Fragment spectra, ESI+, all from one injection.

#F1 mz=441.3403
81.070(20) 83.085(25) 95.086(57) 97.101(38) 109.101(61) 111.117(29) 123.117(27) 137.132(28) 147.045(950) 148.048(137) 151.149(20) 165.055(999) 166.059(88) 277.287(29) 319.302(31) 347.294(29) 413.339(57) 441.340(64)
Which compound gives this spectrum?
Ranked ion formulas (unconfirmed): C29H45O3+ (score 0.53, explains 88%). If C29H45O3+: fragments: 413.339 C28H45O2+, 165.055 C9H9O3+, 147.045 C9H7O2+, 109.101 C8H13+, 95.086 C7H11+. Retention time: 882 s.

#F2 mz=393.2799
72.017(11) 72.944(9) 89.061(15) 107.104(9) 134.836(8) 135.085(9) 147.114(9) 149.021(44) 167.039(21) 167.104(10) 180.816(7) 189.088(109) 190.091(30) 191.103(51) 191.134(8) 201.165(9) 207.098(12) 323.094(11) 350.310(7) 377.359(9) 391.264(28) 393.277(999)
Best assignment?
C25H38NaO2+; most likely C25H38O2 as [M+Na]+. No structure assigned. This ion alone may not settle the call. Estimated probability 0.80. Retention time: 878 s.
Peak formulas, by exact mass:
  167.104: C8H16NaO2+
  189.088: C10H14NaO2+
  191.103: C10H16NaO2+
  201.165: C15H21+
  393.277: C25H38NaO2+ (precursor)

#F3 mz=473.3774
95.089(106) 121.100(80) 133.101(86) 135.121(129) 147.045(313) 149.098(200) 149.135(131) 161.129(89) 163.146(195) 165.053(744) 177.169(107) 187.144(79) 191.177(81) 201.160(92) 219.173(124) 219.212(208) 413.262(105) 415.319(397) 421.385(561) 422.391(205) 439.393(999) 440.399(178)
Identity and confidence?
Tentative composition C29H49N2O3+. This ion alone may not settle the call. Some main peaks are unassigned, so the spectrum may be mixed. Retention time: 866 s.

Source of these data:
Source given for the study: eudicotyledons
Acquired on: Maxis II q-TOF
Preparation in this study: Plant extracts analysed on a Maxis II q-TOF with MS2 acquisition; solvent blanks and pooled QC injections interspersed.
This injection: material: stem
Title: Various plant parts
Tags: Euphorbia, LC-MS
